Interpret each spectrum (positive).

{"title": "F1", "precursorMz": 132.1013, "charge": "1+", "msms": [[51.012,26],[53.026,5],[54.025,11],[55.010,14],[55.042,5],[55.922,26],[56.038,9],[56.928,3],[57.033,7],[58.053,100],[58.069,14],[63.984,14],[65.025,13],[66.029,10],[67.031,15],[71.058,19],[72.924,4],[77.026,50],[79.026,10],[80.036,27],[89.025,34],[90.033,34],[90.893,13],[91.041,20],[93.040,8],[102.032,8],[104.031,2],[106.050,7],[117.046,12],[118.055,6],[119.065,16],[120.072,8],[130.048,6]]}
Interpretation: Best ion formula, uncertain: C6H14NO2+. Much of the strong signal is not assigned to this ion. RT 68 s.

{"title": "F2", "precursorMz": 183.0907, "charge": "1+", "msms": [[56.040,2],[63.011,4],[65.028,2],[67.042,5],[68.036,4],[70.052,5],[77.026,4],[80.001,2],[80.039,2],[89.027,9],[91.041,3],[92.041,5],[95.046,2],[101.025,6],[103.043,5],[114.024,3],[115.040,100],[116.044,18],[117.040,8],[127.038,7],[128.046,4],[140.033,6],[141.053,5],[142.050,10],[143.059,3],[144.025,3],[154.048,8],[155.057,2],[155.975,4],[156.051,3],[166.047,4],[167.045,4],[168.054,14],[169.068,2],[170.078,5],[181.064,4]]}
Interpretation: C12H11N2+; most likely C12H10N2 as [M+H]+. No structure assigned. This scan alone may not settle the call. Confidence 0.91. RT 69 s.
Chance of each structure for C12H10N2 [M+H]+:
Harman, Cc1nccc2c1[nH]c1ccccc12: 25%
Cc1[nH]ccc2c3ccccc3nc1-2 (in silico): 7%
Marinoquinoline A, Cc1nc2ccccc2c2cc[nH]c12: 5%
none of these: 63%

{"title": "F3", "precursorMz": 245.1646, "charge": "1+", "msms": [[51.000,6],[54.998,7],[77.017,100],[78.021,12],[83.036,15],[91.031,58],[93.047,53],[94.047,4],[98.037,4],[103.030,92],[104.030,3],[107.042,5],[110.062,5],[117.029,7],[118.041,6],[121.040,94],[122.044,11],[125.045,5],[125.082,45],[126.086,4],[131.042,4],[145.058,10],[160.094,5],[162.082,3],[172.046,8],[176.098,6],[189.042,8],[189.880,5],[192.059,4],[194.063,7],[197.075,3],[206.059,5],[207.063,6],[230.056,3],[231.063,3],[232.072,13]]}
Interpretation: Best ion formula, uncertain: C15H21N2O+. This scan alone may not settle the call. Much of the strong signal is not assigned to this ion. RT 77 s.

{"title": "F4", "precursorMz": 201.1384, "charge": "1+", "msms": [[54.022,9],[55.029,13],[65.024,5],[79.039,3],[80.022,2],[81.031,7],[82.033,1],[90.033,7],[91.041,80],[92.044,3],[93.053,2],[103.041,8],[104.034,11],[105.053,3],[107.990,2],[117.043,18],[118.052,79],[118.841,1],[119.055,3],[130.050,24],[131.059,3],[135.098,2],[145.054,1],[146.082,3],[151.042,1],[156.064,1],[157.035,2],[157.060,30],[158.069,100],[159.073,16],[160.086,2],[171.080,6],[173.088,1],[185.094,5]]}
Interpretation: Best ion formula, uncertain: C13H17N2+. This scan alone may not settle the call. Much of the strong signal is not assigned to this ion. RT 86 s.

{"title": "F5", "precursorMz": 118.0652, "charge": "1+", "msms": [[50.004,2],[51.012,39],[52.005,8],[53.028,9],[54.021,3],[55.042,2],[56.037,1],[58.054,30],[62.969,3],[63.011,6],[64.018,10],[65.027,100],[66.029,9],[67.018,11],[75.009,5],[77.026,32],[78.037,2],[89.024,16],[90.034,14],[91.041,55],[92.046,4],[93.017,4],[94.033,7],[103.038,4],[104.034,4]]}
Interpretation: Composition C8H8N+; not identified further. This scan alone may not settle the call. Confidence 0.98. RT 94 s.
Peak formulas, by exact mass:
90.034 C6H4N+ (C2H4 lost)
64.018 C4H2N+ (C4H6 lost)

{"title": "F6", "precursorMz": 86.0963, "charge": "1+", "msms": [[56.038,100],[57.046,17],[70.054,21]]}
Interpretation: Composition C5H12N+; not identified further. This scan alone may not settle the call. Much of the strong signal is not assigned to this ion. RT 94 s.

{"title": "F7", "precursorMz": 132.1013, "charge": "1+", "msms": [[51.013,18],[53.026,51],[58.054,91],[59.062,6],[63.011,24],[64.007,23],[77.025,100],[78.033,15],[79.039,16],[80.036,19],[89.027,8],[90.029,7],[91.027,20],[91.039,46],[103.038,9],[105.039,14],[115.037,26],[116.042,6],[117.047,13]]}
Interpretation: Composition C6H14NO2+; not identified further. Much of the strong signal is not assigned to this ion. RT 97 s.

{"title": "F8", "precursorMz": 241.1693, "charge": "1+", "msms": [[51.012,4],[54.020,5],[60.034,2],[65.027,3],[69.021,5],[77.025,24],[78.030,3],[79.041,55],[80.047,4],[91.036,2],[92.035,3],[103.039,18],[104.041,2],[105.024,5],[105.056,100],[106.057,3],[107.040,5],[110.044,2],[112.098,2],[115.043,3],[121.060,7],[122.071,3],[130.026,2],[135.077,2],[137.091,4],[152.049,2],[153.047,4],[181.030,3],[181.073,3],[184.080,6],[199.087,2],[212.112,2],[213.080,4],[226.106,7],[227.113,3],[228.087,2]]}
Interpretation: Best ion formula, uncertain: C16H21N2+. This scan alone may not settle the call. Confidence 0.81. RT 100 s.

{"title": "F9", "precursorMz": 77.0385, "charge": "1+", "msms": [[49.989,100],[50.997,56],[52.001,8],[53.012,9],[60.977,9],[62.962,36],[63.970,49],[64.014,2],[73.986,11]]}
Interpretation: Best ion formula, uncertain: C6H5+. This scan alone may not settle the call. Much of the strong signal is not assigned to this ion. RT 105 s.

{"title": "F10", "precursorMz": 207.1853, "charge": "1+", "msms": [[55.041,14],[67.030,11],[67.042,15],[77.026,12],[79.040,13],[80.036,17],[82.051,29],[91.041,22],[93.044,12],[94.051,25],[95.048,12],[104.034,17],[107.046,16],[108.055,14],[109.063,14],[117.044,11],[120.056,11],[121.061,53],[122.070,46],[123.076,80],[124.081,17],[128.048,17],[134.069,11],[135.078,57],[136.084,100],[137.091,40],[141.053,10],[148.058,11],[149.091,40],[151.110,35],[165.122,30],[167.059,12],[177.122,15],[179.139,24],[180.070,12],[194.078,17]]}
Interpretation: Low-mass fragments fit 67.030 C3H3N2+. RT 111 s.

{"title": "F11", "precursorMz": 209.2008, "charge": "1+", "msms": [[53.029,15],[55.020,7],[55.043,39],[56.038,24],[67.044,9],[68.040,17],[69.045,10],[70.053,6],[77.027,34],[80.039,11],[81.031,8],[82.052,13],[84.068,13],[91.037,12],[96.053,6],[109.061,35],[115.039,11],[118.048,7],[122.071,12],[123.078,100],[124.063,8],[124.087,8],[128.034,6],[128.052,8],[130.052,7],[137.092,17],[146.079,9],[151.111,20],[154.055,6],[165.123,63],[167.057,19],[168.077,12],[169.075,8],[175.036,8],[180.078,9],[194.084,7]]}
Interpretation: Best ion formula, uncertain: C13H25N2+. This scan alone may not settle the call. Much of the strong signal is not assigned to this ion. RT 113 s.

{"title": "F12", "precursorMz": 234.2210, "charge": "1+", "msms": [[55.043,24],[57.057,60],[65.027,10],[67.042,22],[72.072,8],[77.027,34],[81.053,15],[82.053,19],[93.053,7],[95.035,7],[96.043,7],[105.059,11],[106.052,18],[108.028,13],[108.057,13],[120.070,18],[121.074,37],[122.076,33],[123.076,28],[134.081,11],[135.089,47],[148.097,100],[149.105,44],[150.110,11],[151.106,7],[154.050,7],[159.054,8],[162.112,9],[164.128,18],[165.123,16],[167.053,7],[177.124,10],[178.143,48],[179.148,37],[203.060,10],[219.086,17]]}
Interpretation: Best ion formula, uncertain: C16H28N+. This scan alone may not settle the call. Much of the strong signal is not assigned to this ion. RT 127 s.

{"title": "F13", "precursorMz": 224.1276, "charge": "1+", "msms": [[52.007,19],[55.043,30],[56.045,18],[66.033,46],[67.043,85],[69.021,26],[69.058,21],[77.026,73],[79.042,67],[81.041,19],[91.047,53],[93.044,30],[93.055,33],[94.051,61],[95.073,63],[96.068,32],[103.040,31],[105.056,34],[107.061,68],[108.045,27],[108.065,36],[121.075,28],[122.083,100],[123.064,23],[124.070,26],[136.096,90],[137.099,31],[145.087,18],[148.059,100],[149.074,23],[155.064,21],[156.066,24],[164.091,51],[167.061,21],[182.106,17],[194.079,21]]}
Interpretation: Best ion formula, uncertain: C12H18NO3+. This scan alone may not settle the call. RT 132 s.

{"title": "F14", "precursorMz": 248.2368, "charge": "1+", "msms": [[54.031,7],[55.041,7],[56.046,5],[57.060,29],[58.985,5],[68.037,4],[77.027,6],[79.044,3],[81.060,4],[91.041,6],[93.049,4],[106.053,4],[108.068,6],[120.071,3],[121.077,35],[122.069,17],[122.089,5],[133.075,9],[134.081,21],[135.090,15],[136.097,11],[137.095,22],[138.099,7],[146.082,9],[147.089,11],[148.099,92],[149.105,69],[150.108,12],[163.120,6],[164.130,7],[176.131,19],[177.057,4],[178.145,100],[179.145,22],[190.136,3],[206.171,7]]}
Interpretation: Composition C17H30N+; not identified further. This scan alone may not settle the call. Much of the strong signal is not assigned to this ion. RT 146 s.

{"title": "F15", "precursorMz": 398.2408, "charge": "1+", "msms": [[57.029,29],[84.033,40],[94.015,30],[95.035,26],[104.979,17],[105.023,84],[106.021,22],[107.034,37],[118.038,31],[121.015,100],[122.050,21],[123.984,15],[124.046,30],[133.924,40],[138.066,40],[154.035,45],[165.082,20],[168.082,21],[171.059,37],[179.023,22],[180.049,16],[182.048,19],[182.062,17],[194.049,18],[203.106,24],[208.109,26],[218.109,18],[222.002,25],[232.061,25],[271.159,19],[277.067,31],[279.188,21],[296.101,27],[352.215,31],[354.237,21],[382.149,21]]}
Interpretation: Composition C21H33N3NaO3+; not identified further. This ion alone may not settle the call. RT 164 s.

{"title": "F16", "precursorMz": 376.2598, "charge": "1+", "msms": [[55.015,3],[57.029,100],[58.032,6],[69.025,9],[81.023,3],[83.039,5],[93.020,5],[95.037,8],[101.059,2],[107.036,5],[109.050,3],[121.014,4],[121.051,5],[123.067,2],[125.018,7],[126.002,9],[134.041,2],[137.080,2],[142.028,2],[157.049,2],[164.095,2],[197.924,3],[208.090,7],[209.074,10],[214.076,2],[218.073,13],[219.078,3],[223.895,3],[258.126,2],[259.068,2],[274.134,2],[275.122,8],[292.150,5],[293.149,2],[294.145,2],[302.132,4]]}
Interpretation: Composition C21H34N3O3+; not identified further. This scan alone may not settle the call. Much of the strong signal is not assigned to this ion. RT 165 s.

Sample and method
Organism listed for the study: Marine sponges, algae and tunicates
Preparation in this study: Ethanol extracts partitioned with n-BuOH, analysed by UPLC-QTOF-MS/MS (Agilent 6545); pure compounds run as authentic standards.
Study design: The study prioritised one sponge extract containing a new alkaloid family.
Sample metadata: material: marine sponge n-BuOH extract; method: UPLC-QTOF MS/MS, Agilent 6545; extract: n-BuOH partition of EtOH extract
Project: Marine Specimens Lab
